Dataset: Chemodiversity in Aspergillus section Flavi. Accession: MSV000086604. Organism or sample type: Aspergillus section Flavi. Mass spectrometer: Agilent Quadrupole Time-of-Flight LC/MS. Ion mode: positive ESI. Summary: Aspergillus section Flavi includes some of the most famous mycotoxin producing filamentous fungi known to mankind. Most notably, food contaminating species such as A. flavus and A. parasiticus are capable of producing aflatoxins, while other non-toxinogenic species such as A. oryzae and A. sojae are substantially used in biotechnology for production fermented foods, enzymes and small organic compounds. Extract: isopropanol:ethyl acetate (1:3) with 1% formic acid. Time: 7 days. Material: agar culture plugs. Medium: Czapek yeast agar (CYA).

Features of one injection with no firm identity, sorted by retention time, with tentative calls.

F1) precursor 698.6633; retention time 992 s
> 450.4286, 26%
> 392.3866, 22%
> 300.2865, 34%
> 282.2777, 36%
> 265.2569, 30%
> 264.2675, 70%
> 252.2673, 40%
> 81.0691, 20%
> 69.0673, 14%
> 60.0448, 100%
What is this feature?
Fragments: 282.2777 C18H36NO+, 264.2675 C18H34N+, 252.2673 C17H34N+, 81.0691 C6H9+, 60.0448 C2H6NO+. Ion C43H88NO5+, likely [M+H]+ of C43H87NO5; structure open. Likely class: Sphingolipids.

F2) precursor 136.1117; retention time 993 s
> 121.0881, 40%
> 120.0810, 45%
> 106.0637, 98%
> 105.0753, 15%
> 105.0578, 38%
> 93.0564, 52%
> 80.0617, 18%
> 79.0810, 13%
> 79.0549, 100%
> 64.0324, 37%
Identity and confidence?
Ion formula C9H14N+; adduct and structure open. This scan alone may not settle the call.

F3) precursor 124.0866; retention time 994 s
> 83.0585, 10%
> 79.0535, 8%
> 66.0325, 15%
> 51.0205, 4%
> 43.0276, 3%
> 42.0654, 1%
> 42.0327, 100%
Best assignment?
Ion formula C6H10N3+; adduct and structure open. This scan alone may not settle the call.

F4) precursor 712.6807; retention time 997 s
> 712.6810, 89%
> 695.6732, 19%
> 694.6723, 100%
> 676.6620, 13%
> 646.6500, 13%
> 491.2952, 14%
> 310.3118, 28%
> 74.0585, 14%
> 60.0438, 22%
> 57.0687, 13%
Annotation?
Fragments: 694.6723 C44H88NO4+, 676.6620 C44H86NO3+, 646.6500 C43H84NO2+, 60.0438 C2H6NO+, 57.0687 C4H9+. Likely the lipid Cer 44:0;O4 (C44H89NO5, [M+H]+).

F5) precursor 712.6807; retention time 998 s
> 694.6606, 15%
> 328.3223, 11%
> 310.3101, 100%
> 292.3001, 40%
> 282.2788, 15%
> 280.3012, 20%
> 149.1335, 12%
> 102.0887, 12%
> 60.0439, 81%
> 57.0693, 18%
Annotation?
Fragment formulas: 310.3101 C20H40NO+, 60.0439 C2H6NO+. Ion C44H90NO5+, likely [M+H]+ of C44H89NO5; structure open. Likely class: Sphingolipids.

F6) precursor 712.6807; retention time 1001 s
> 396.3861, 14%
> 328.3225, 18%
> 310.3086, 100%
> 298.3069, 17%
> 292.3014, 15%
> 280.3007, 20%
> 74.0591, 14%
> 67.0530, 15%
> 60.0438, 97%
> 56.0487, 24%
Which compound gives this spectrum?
Fragment formulas: 310.3086 C20H40NO+, 60.0438 C2H6NO+. Ion C44H90NO5+, likely [M+H]+ of C44H89NO5; structure open. Likely class: Sphingolipids.

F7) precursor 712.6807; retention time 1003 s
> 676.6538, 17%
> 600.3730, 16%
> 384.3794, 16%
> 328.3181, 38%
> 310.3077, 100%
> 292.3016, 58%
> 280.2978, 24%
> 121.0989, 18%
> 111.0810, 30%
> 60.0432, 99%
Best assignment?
Main product ions: 310.3077 C20H40NO+, 111.0810 C7H11O+, 60.0432 C2H6NO+. Likely the lipid Cer 44:0;O4 (C44H89NO5, [M+H]+).

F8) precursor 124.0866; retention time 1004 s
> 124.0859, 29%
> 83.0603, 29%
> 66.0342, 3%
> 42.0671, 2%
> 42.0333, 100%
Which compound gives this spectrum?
Peaks explained: 83.0603 C4H7N2+, 42.0333 C2H4N+. Ion C6H10N3+, likely [M+H]+ of C6H9N3; structure open.
Candidates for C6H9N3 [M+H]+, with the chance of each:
  2,4,6-trimethyl-1,3,5-triazine, Cc1nc(C)nc(C)n1: 0.31
  something else: 0.69

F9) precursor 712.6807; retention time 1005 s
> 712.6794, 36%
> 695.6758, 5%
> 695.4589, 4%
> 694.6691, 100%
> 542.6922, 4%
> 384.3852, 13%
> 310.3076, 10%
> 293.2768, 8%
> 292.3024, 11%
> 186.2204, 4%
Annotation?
Tentatively the lipid Cer 44:0;O4 (C44H89NO5, [M+H]+). This scan alone may not settle the call.

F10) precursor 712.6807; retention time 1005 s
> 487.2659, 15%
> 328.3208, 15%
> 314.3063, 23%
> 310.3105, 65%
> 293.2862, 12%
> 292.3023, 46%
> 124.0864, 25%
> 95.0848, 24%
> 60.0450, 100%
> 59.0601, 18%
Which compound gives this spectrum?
Fragment formulas: 328.3208 C20H42NO2+, 314.3063 C19H40NO2+, 310.3105 C20H40NO+, 95.0848 C7H11+, 60.0450 C2H6NO+. Tentatively the lipid Cer 44:0;O4 (C44H89NO5, [M+H]+).

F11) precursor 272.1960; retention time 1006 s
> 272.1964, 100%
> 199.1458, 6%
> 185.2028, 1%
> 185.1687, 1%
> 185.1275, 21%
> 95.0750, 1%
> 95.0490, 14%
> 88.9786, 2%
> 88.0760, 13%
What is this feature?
Best ion formula, uncertain: C13H26N3O3+. This scan alone may not settle the call.

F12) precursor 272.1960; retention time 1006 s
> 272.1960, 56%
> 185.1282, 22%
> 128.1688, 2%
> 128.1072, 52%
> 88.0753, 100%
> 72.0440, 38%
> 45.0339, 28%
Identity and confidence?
Best ion formula, uncertain: C13H26N3O3+. This scan alone may not settle the call.

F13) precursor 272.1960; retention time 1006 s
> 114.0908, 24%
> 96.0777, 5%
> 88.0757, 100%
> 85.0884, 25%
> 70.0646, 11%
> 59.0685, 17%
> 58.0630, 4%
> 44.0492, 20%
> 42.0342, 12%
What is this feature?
Best ion formula, uncertain: C13H26N3O3+. This scan alone may not settle the call.

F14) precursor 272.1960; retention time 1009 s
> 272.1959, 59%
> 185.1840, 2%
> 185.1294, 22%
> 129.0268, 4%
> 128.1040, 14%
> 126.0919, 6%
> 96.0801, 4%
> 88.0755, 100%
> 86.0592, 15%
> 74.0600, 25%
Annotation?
Best ion formula, uncertain: C13H26N3O3+. This scan alone may not settle the call.

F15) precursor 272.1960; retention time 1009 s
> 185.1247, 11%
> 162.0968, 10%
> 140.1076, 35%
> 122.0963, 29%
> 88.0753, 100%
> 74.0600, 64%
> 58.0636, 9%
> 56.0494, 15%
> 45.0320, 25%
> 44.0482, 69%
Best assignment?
Best ion formula, uncertain: C13H26N3O3+. This scan alone may not settle the call.

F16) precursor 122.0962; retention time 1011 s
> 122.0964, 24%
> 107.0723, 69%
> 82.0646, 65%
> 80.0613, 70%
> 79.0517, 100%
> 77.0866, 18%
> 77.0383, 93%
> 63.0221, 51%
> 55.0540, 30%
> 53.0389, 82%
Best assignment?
Fragment formulas: 82.0646 C5H8N+, 77.0383 C6H5+, 53.0389 C4H5+. Ion formula C8H12N+; adduct and structure open.

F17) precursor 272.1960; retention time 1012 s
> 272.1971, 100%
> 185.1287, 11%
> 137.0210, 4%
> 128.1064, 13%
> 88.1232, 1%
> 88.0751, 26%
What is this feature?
Best ion formula, uncertain: C13H26N3O3+. This scan alone may not settle the call.

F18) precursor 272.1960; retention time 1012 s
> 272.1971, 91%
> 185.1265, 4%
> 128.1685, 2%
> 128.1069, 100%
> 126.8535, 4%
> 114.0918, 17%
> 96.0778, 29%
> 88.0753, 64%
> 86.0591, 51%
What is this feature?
Best ion formula, uncertain: C13H26N3O3+. This scan alone may not settle the call.

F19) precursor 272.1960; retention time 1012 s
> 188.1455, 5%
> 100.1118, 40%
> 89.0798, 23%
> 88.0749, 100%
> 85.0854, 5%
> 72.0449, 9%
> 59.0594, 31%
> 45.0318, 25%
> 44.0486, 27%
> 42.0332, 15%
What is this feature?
Best ion formula, uncertain: C13H26N3O3+. This scan alone may not settle the call.

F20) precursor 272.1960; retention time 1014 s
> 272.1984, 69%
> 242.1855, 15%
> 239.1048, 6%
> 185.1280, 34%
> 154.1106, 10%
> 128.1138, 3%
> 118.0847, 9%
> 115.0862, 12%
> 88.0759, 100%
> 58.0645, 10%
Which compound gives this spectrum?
Formula candidates: C13H26N3O3+ 0.65. Top candidate: [M+H]+ of C13H25N3O3. Under C13H26N3O3+: peaks explained: 242.1855 C12H24N3O2+, 185.1280 C9H17N2O2+, 115.0862 C5H11N2O+, 88.0759 C4H10NO+. Mass differences fit CH2O to 242.1855.

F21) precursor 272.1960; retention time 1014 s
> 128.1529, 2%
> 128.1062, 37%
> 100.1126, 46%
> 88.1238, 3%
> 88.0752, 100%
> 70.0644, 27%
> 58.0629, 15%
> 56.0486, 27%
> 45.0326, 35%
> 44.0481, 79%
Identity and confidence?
Best ion formula, uncertain: C13H26N3O3+. This scan alone may not settle the call.

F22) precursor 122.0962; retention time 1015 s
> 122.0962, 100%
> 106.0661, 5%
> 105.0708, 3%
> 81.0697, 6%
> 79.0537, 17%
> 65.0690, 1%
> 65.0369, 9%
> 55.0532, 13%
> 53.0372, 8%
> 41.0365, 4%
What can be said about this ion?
Ion formula C8H12N+; adduct and structure open. Likely class: Pyridines and derivatives. This scan alone may not settle the call.

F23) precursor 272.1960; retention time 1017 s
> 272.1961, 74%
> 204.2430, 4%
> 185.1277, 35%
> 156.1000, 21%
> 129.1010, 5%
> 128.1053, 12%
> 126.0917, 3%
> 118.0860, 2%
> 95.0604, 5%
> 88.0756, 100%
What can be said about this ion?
Best ion formula, uncertain: C13H26N3O3+. This scan alone may not settle the call.

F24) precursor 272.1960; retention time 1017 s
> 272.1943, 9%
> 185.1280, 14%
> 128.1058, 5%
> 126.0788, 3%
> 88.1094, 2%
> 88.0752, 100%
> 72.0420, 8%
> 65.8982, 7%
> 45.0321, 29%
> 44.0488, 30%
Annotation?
Best ion formula, uncertain: C13H26N3O3+. This scan alone may not settle the call.

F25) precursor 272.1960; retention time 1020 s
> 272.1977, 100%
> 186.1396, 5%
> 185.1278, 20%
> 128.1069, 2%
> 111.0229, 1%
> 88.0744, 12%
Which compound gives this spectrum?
Best ion formula, uncertain: C13H26N3O3+. This scan alone may not settle the call.

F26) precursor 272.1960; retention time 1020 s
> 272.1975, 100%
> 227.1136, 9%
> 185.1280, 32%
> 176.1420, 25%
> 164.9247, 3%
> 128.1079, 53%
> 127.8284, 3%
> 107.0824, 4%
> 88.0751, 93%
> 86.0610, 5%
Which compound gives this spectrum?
Ion C13H26N3O3+, likely [M+H]+ of C13H25N3O3; structure open. This scan alone may not settle the call.

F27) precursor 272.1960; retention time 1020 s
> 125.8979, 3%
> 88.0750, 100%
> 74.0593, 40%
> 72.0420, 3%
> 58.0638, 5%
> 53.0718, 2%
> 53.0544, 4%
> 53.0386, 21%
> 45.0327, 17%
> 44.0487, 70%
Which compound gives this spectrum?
Best ion formula, uncertain: C13H26N3O3+. This scan alone may not settle the call.

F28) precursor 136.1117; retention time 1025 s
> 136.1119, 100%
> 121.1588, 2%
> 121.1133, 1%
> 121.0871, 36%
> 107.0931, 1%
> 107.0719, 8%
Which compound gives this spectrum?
Ion formula C9H14N+; adduct and structure open.

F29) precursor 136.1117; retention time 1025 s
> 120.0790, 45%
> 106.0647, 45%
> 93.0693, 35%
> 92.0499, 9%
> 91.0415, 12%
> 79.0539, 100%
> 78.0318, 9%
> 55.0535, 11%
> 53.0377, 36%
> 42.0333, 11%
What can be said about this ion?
Ion formula C9H14N+; adduct and structure open. This scan alone may not settle the call.

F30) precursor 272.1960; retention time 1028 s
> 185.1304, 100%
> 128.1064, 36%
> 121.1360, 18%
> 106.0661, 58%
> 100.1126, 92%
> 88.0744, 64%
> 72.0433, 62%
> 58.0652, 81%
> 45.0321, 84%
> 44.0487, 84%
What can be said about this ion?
Ion C13H26N3O3+, likely [M+H]+ of C13H25N3O3; structure open. This scan alone may not settle the call.

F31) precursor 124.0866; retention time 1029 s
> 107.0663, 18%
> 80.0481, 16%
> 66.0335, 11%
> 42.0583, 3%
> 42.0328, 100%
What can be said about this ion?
Peaks explained: 66.0335 C4H4N+, 42.0328 C2H4N+. Ion C6H10N3+, likely [M+H]+ of C6H9N3; structure open.
Candidates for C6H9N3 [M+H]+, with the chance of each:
  3,6-dimethylpyrazin-2-amine, Cc1cnc(C)c(N)n1: 0.14
  something else: 0.86

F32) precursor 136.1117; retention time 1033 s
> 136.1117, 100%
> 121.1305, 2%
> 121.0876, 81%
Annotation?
Ion formula C9H14N+; adduct and structure open. This scan alone may not settle the call.

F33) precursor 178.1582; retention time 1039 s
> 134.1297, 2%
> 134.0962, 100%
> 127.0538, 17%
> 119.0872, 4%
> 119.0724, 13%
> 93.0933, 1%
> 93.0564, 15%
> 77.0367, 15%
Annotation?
Ion C12H20N+, likely [M+H]+ of C12H19N; structure open.

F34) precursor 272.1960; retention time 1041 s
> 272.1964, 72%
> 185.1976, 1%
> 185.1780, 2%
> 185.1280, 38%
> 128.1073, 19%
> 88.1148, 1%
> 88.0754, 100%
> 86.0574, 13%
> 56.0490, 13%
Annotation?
Formula candidates: C13H26N3O3+ 0.62. Top candidate: [M+H]+ of C13H25N3O3. Under C13H26N3O3+: assigned ions: 185.1280 C9H17N2O2+, 128.1073 C7H14NO+, 88.0754 C4H10NO+, 56.0490 C3H6N+.
